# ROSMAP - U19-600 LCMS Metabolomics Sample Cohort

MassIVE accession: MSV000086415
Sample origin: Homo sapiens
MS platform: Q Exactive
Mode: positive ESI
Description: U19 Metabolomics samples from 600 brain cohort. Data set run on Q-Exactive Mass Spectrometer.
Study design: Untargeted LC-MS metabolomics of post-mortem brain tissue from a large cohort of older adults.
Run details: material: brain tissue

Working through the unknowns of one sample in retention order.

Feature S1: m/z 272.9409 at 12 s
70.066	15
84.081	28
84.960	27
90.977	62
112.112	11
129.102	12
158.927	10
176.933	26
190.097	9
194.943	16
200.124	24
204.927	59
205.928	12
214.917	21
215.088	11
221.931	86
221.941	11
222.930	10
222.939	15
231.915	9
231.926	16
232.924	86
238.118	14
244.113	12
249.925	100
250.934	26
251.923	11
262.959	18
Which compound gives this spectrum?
Likely inorganic or metal-containing ion.

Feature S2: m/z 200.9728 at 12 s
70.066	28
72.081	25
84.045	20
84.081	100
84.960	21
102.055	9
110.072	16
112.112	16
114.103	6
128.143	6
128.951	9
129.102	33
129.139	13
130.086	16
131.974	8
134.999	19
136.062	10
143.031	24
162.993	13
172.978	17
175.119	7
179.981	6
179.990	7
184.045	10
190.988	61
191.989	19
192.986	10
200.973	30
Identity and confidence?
Likely inorganic or metal-containing ion. A better scan would help confirm this.

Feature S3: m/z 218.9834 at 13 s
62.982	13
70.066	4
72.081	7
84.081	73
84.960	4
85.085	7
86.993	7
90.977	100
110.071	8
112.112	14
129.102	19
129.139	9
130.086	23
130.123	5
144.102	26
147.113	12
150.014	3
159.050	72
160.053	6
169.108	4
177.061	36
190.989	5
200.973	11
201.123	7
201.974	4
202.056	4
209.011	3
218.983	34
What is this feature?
Tentative composition C7H4N2NaO3S+. This spectrum alone may not be enough to confirm it. Some main peaks are unassigned, so the spectrum may be mixed.

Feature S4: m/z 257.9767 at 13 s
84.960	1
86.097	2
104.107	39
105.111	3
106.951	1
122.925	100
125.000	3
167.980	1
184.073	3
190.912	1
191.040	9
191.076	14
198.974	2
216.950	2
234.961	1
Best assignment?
Likely inorganic or metal-containing ion. A better scan would help confirm this.

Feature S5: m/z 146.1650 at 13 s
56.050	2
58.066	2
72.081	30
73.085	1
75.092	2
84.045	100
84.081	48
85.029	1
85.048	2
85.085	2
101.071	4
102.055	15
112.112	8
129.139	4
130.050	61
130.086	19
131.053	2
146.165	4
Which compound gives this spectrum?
Composition C7H20N3+; not identified further. Some main peaks are unassigned, so the spectrum may be mixed.

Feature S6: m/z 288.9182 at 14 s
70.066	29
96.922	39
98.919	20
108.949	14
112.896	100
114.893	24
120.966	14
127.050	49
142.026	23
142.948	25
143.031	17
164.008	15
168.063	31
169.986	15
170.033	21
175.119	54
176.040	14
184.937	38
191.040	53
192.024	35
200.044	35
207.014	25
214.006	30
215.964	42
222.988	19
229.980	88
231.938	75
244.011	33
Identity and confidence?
Likely inorganic or metal-containing ion. A better scan would help confirm this.

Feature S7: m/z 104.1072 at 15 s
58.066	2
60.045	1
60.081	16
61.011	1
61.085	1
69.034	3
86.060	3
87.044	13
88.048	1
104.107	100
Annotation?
[M]+ of C5H14NO: Choline, C[N+](C)(C)CCO.

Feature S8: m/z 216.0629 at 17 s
56.050	8 "C3H6N+ (C2H9O6P lost)"
62.061	67 "C2H8NO+ (C3H7O5P lost)"
70.066	41 "C4H8N+ (CH7O6P lost)"
72.081	15 "C4H10N+ (CH5O6P lost)"
84.045	49 "C4H6NO+ (CH9O5P lost)"
85.029	16 "C4H5O2+ (CH10NO4P lost)"
98.985	27 "H4O4P+ (C5H11NO2 lost)"
102.055	36 "C4H8NO2+ (CH7O4P lost)"
114.055	43 "C5H8NO2+ (H7O4P lost)"
116.071	11 "C5H10NO2+ (H5O4P lost)"
128.951	30
130.050	100 "C5H8NO3+ (H7O3P lost)"
134.045	7
142.050	51
143.082	11
154.086	60
159.076	53
160.060	26
170.092	9
171.013	7
171.113	8
172.097	7
173.021	9 "C3H10O6P+ (C2H5N lost)"
189.087	27
198.052	13 "C5H13NO5P+ (H2O lost)"
198.112	7
200.092	27
200.101	7
Identity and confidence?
[M+H]+ of C5H14NO6P, probably glycerol-3-phosphoethanolamine, NCCOP(=O)(O)OCC(O)CO.
Possible structures for C5H14NO6P [M+H]+ (probability): glycerol-3-phosphoethanolamine, NCCOP(=O)(O)OCC(O)CO (0.86) | something else (0.14)
